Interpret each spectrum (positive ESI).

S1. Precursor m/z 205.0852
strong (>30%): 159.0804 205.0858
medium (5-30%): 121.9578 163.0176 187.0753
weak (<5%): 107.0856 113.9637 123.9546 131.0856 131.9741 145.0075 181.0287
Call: Losses from the precursor: H2O to 187.0753, CH2O2 to 159.0804. C12H13O3+; most likely C12H12O3 as [M+H]+. No structure assigned. Estimated probability 0.84. Elutes at 305 s.
Structure candidates for C12H12O3 [M+H]+, most likely first: Cc1ccc2c(CC(=O)O)coc2c1C (15%) | not listed (85%)

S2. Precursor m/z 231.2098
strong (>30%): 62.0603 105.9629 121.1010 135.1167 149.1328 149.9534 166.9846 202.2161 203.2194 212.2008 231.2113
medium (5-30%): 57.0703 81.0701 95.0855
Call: Fragment formulas: 135.1167 C10H15+, 121.1010 C9H13+. Best ion formula, uncertain: C17H27+. Elutes at 376 s.

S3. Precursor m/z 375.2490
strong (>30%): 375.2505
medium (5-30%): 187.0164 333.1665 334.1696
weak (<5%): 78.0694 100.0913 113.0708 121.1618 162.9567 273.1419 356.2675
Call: Best ion formula, uncertain: C21H36NaO4+. This scan alone may not settle the call. Elutes at 381 s.

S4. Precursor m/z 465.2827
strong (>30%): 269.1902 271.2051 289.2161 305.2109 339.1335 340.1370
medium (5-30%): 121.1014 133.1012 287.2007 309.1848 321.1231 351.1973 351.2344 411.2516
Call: Losses from the precursor: 3 H2O to 411.2516. Best ion formula, uncertain: C26H41O7+. Elutes at 300 s.

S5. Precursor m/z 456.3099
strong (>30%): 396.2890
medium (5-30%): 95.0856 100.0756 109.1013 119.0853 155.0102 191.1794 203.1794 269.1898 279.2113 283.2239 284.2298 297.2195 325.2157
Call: Fragments with one fitting formula: 119.0853 C9H11+, 109.1013 C8H13+, 100.0756 C5H10NO+, 95.0856 C7H11+. Formula candidates: C28H42NO4+ 0.34. Elutes at 389 s.

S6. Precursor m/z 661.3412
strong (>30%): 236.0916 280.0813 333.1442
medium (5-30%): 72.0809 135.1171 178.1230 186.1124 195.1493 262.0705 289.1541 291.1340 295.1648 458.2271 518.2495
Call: Fragments with one fitting formula: 135.1171 C10H15+, 72.0809 C4H10N+. Elutes at 266 s.

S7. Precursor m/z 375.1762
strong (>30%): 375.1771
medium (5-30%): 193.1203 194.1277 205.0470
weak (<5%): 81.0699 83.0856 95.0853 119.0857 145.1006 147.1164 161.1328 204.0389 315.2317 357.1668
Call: Losses from the precursor: H2O to 357.1668. Assigned ions: 205.0470 C9H10NaO4+, 193.1203 C10H18NaO2+, 81.0699 C6H9+. Best ion formula, uncertain: C19H28NaO6+. Estimated probability 0.89. Elutes at 265 s.

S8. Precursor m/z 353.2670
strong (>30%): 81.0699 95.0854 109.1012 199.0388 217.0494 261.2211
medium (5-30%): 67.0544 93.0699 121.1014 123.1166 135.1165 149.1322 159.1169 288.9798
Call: Ion formula C21H37O4+; adduct and structure open. Estimated probability 0.99. Elutes at 366 s.

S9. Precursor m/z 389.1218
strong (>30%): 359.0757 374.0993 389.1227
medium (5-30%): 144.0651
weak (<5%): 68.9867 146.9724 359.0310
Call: [M+H]+ of C20H20O8; a weak lead is 3'-Demethylnobiletin, COc1ccc(-c2cc(=O)c3c(OC)c(OC)c(OC)c(OC)c3o2)cc1O or something close to it. Estimated probability 0.55. Elutes at 312 s.
Structure candidates for C20H20O8 [M+H]+, most likely first: 3'-Demethylnobiletin, COc1ccc(-c2cc(=O)c3c(OC)c(OC)c(OC)c(OC)c3o2)cc1O (44%) | 4'-hydroxy-3',5,6,7,8-pentamethoxyflavone, COc1cc(-c2cc(=O)c3c(OC)c(OC)c(OC)c(OC)c3o2)ccc1O (9%) | UNII-8YB4C23QVN, COc1ccc(-c2cc(=O)c3c(OC)c(OC)c(O)c(OC)c3o2)cc1OC (6%) | not listed (41%)

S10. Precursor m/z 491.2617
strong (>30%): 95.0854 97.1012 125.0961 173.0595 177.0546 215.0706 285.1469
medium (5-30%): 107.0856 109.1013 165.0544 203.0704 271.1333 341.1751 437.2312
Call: Losses from the precursor: 3 H2O to 437.2312. Peaks explained: 215.0706 C13H11O3+, 173.0595 C11H9O2+, 125.0961 C8H13O+, 97.1012 C7H13+. Best ion formula, uncertain: C27H39O8+. Estimated probability 0.70. Elutes at 313 s.

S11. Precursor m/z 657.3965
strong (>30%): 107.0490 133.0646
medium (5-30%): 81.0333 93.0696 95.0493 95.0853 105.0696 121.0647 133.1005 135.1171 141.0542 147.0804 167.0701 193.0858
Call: Best ion formula, uncertain: C38H57O9+. Estimated probability 0.57. Elutes at 363 s.

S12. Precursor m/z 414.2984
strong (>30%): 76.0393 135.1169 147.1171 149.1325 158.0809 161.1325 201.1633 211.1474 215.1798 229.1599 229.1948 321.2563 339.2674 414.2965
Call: Losses from the precursor: C2H5NO2 to 339.2674. Fragments with one fitting formula: 161.1325 C12H17+, 158.0809 C7H12NO3+, 149.1325 C11H17+, 135.1169 C10H15+, 76.0393 C2H6NO2+. Elutes at 319 s.

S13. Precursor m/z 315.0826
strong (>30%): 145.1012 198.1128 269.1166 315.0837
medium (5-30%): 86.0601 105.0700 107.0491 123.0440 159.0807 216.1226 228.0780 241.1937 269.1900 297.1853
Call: Best ion formula, uncertain: C15H16NaO6+. The call may need more than this one scan. Elutes at 261 s.

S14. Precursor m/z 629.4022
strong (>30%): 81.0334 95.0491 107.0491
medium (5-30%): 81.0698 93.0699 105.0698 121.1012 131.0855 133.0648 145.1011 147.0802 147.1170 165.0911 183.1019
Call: Best ion formula, uncertain: C37H57O8+. Estimated probability 0.76. Elutes at 347 s.

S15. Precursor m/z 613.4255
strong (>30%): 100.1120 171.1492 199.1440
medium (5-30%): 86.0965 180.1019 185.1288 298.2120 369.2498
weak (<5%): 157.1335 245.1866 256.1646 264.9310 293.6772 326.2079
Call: Fragments with one fitting formula: 171.1492 C9H19N2O+, 100.1120 C6H14N+, 86.0965 C5H12N+. Formula candidates: C30H57N6O7+ 0.28. Elutes at 274 s.

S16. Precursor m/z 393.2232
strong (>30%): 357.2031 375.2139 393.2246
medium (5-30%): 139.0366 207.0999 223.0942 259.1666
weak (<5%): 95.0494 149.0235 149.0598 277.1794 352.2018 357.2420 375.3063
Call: Losses from the precursor: H2O to 375.2139, 2 H2O to 357.2031. Fragments: 375.2139 C20H32NaO5+, 259.1666 C15H24NaO2+, 223.0942 C10H16NaO4+, 207.0999 C10H16NaO3+, 149.0235 C8H5O3+, 139.0366 C5H8NaO3+. Tentatively the lipid FA 20:3;O4 (C20H34O6, [M+Na]+). Estimated probability 0.61. Elutes at 281 s.

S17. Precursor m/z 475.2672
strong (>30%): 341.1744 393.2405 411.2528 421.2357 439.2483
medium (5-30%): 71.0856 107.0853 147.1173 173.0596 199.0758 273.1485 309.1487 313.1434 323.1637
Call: Losses from the precursor: 2 H2O to 439.2483, CH2O2 + H2O to 411.2528. Best ion formula, uncertain: C27H39O7+. Estimated probability 0.76. Elutes at 326 s.

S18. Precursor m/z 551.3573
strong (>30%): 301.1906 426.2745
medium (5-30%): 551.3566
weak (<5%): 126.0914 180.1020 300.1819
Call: [M+H]+ of C32H46N4O4; best candidate, uncertain: COC1CN(C)C(=O)c2cc(NC(=O)NC3CCCCC3)ccc2OCC(C)N(CCc2ccccc2)CC1C. This scan alone may not settle the call. Estimated probability 0.54. Elutes at 278 s.
Structure candidates for C32H46N4O4 [M+H]+, most likely first: COC1CN(C)C(=O)c2cc(NC(=O)NC3CCCCC3)ccc2OCC(C)N(CCc2ccccc2)CC1C (54%) | not listed (46%)

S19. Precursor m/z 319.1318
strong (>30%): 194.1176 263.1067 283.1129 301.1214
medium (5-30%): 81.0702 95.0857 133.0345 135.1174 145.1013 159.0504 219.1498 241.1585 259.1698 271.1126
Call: Losses from the precursor: H2O to 301.1214, 2 H2O to 283.1129. Ion formula C21H19O3+; adduct and structure open. This scan alone may not settle the call. Elutes at 261 s.

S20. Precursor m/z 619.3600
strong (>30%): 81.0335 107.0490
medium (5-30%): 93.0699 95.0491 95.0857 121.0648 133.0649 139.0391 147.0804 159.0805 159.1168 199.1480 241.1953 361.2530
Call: Best ion formula, uncertain: C38H51O7+. Estimated probability 0.55. Elutes at 368 s.

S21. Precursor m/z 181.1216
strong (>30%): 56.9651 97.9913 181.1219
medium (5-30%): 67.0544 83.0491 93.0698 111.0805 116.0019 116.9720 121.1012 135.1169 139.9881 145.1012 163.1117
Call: Losses from the precursor: H2O to 163.1117, 2 H2O to 145.1012, CH2O2 to 135.1169, C2H4O2 to 121.1012. Main product ions: 163.1117 C11H15O+, 111.0805 C7H11O+. Ion formula C11H17O2+; adduct and structure open. Much of the strong signal is not assigned to this ion. Elutes at 249 s.

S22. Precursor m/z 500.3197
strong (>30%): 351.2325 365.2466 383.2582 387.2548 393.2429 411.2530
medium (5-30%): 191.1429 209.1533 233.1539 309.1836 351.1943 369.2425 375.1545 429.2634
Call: C26H46NO8+; most likely C26H42O8 as [M+NH4]+. No structure assigned. Estimated probability 0.75. Elutes at 258 s.

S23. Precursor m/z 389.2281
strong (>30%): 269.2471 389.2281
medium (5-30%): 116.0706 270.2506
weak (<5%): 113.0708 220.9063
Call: Best ion formula, uncertain: C21H34NaO5+. Estimated probability 0.51. Elutes at 388 s.

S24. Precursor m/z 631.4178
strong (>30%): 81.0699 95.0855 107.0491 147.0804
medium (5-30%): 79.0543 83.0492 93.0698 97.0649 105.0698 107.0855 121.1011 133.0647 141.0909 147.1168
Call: Best ion formula, uncertain: C37H59O8+. Estimated probability 0.70. Elutes at 341 s.

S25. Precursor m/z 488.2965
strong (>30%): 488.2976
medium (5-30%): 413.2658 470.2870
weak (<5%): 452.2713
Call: Losses from the precursor: H2O to 470.2870, C2H5NO2 to 413.2658. Fragments: 470.2870 C26H41NNaO5+, 413.2658 C24H38NaO4+. [M+Na]+ of C26H43NO6; probably glycocholic acid, CC(CCC(=O)NCC(=O)O)C1CCC2C3C(O)CC4CC(O)CCC4(C)C3CC(O)C12C or a near isomer. Estimated probability 0.79. Elutes at 302 s.
Structure candidates for C26H43NO6 [M+Na]+, most likely first: glycocholic acid, CC(CCC(=O)NCC(=O)O)C1CCC2C3C(O)CC4CC(O)CCC4(C)C3CC(O)C12C (38%) | CC(CCC(=O)NCC(=O)O)C1CCC2C3CC(O)C4CC(O)CCC4(C)C3CC(O)C12C (11%) | CC(CCC(=O)NCC(=O)O)C1CCC2C3(O)CCC4CC(O)CCC4(C)C3CC(O)C12C (5%) | not listed (46%)

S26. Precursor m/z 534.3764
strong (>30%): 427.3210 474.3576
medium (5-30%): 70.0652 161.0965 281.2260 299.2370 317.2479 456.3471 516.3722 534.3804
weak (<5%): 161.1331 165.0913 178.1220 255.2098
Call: Losses from the precursor: C2H4O2 to 474.3576. C31H52NO6+; most likely C31H51NO6 as [M+H]+. No structure assigned. Estimated probability 0.70. Elutes at 281 s.

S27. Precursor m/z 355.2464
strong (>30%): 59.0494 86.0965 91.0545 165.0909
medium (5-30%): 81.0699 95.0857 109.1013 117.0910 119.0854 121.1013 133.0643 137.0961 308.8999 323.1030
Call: Fragments with one fitting formula: 109.1013 C8H13+, 91.0545 C7H7+, 86.0965 C5H12N+, 81.0699 C6H9+, 59.0494 C3H7O+. Often a marker: 91.0545 (benzyl or tropylium), 86.0965 (leucine or isoleucine immonium); isomers are possible. Elutes at 250 s.

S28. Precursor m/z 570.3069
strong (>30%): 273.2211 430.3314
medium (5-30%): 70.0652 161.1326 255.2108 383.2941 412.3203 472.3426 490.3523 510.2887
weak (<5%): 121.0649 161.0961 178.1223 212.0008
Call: Losses from the precursor: SO3 to 490.3523. C29H48NO8S+; most likely C29H47NO8S as [M+H]+. No structure assigned. Estimated probability 0.86. Elutes at 282 s.

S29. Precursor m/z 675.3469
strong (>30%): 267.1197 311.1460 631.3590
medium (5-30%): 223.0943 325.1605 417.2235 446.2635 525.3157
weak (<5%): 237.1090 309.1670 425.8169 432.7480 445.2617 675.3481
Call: Losses from the precursor: CO2 to 631.3590. Formula candidates: C38H50F3O7+ 0.08. Elutes at 369 s.

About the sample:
Species: Pan troglodytes
Instrument: Q Exactive
Study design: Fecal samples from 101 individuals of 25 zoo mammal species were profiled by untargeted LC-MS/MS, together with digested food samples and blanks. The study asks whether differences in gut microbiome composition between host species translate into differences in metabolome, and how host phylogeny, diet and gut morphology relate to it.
Material: feces
Method: LC-MS/MS, Q Exactive, DDA
Extract: 50% methanol
Project: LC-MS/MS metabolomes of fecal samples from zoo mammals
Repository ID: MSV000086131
